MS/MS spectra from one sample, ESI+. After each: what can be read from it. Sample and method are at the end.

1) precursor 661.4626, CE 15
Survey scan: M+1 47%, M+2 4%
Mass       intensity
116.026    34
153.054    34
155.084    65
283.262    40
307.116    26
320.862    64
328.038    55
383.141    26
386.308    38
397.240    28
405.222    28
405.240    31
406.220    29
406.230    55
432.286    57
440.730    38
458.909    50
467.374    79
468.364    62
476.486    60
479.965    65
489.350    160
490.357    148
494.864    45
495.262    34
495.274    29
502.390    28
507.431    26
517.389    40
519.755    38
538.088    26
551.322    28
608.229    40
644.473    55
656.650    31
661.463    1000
Tentative composition C37H66NaO8+. The call may need more than this one scan. Retention time: 11.6 min.

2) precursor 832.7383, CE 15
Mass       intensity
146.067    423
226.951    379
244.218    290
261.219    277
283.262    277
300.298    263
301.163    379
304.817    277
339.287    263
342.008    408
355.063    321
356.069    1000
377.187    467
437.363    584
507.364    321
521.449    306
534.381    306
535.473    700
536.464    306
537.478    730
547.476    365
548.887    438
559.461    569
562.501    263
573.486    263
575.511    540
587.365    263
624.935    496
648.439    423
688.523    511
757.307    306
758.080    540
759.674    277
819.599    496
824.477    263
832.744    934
Tentative composition C52H98NO6+. The spectrum may be mixed. Retention time: 12.9 min.

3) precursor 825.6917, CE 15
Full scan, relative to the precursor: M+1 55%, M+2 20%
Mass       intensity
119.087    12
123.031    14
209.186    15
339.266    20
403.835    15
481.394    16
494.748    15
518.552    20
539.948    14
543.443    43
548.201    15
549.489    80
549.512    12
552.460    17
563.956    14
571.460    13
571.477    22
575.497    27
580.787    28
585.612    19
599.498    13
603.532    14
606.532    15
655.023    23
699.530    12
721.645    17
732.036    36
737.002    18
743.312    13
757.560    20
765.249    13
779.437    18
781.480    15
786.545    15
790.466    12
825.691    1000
Tentative composition C51H94NaO6+. Another ion of the same compound would help confirm this. Retention time: 13.1 min.

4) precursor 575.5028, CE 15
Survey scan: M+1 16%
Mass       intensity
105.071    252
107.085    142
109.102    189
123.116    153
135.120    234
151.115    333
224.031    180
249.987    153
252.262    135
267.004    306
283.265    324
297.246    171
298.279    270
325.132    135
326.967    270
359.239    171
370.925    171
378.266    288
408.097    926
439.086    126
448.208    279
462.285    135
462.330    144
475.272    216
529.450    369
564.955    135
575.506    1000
Fragments with one fitting formula: 109.102 C8H13+, 107.085 C8H11+, 105.071 C8H9+. Retention time: 12.9 min.

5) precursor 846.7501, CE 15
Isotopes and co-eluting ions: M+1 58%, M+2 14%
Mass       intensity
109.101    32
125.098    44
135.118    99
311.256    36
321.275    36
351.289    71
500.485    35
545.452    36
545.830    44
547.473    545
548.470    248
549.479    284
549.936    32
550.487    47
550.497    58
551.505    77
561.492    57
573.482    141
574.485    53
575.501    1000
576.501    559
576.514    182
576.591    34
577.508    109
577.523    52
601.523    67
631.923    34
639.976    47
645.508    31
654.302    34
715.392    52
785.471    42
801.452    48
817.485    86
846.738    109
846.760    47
Tentative composition C53H100NO6+. (p = 0.82). Retention time: 13.0 min.
Fragment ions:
- 125.098: C8H13O+
- 135.118: C10H15+
- 351.289: C22H39O3+
- 547.473: C35H63O4+
- 548.470: C34H62NO4+
- 550.487: C34H64NO4+
- 551.505: C35H67O4+
- 561.492: C36H65O4+
- 575.501: C37H67O4+
- 576.501: C36H66NO4+
- 577.523: C37H69O4+
- 601.523: C39H69O4+
- 846.760: C53H100NO6+ (precursor)

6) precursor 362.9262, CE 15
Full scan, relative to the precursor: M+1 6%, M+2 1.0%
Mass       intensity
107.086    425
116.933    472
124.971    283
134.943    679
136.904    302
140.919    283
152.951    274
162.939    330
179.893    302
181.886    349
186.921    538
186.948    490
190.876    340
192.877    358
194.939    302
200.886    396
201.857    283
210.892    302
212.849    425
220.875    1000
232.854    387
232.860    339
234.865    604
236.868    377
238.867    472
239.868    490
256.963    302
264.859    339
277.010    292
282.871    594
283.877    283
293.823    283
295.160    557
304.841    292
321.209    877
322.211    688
Fragments with one fitting formula: 107.086 C8H11+. Retention time: 13.4 min.

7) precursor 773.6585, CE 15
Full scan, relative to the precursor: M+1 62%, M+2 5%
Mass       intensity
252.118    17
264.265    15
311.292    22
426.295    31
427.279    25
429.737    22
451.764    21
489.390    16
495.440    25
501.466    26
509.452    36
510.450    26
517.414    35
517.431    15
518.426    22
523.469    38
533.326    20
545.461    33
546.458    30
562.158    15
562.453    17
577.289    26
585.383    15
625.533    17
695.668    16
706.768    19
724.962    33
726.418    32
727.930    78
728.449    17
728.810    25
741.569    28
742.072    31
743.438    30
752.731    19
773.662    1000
Tentative composition C47H90NaO6+. Another ion of the same compound would help confirm this. Retention time: 13.1 min.

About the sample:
MS platform: Waters SYNAPT G2-S
